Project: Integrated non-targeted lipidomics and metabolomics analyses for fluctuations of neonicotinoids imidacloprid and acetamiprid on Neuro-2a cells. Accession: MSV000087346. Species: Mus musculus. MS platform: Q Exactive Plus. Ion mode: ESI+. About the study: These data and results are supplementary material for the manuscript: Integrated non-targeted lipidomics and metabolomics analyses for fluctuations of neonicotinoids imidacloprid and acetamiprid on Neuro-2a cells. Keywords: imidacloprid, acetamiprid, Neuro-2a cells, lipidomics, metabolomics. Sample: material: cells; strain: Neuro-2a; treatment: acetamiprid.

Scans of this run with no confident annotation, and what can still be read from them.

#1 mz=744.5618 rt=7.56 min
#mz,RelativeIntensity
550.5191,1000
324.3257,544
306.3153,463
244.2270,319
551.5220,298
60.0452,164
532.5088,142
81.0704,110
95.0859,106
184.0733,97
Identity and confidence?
C41H78NO10+; most likely C41H77NO10 as [M+H]+. No structure assigned. Confidence 0.89.
Peak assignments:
60.0452 C2H6NO+
81.0704 C6H9+
95.0859 C7H11+
244.2270 C14H30NO2+
306.3153 C21H40N+
324.3257 C21H42NO+
532.5088 C35H66NO2+
550.5191 C35H68NO3+
Possible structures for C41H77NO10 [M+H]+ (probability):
CCCCCCCCCCCCC(O)C(=O)NC(COC1OC(C(=O)O)C(O)C(O)C1O)C(O)CCCCCCCCCC1CC1CCCCCC 0.30
something else 0.70

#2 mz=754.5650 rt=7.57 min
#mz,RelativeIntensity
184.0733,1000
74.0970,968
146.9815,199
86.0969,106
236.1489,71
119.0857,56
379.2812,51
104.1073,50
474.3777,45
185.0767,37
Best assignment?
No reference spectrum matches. No confident formula. By mass alone: 119.0857 C9H11+, 86.0969 C5H12N+, 74.0970 C4H12N+.

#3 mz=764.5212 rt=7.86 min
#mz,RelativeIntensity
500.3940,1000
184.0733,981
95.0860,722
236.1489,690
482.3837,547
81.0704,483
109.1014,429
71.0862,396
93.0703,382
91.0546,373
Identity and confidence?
The ion is C43H75NO8P+. Likely class: Glycerophospholipids. Confidence 0.93.
Peak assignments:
71.0862 C5H11+
81.0704 C6H9+
91.0546 C7H7+
93.0703 C7H9+
95.0860 C7H11+
109.1014 C8H13+
184.0733 C5H15NO4P+
236.1489 C10H22NO5+
482.3837 C28H52NO5+

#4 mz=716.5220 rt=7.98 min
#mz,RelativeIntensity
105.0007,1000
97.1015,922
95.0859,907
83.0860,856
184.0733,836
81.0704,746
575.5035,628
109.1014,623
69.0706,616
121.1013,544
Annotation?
The ion is C39H75NO8P+. Likely class: Glycerophospholipids. Confidence 0.99.
Peak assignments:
69.0706 C5H9+
81.0704 C6H9+
83.0860 C6H11+
95.0859 C7H11+
97.1015 C7H13+
109.1014 C8H13+
121.1013 C9H13+
184.0733 C5H15NO4P+
575.5035 C37H67O4+

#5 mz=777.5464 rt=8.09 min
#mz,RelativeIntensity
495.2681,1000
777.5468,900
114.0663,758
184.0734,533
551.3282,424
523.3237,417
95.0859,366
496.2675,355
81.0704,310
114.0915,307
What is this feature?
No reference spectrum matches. No confident formula. By mass alone: 114.0915 C6H12NO+, 114.0663 C4H8N3O+, 95.0859 C7H11+, 81.0704 C6H9+.

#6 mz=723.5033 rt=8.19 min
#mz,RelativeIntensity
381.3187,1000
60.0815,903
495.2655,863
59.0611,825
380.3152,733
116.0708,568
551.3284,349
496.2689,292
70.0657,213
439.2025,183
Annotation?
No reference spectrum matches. No confident formula. By mass alone: 116.0708 C5H10NO2+, 70.0657 C4H8N+, 60.0815 C3H10N+, 59.0611 C2H7N2+.

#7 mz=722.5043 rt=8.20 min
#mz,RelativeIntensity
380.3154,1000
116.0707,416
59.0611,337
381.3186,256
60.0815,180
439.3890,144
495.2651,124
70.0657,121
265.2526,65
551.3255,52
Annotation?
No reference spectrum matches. No confident formula. By mass alone: 116.0707 C5H10NO2+, 70.0657 C4H8N+, 60.0815 C3H10N+, 59.0611 C2H7N2+.

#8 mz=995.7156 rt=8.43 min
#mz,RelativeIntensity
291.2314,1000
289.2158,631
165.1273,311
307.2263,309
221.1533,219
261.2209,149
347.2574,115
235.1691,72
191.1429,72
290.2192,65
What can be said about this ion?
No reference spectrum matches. No confident formula.
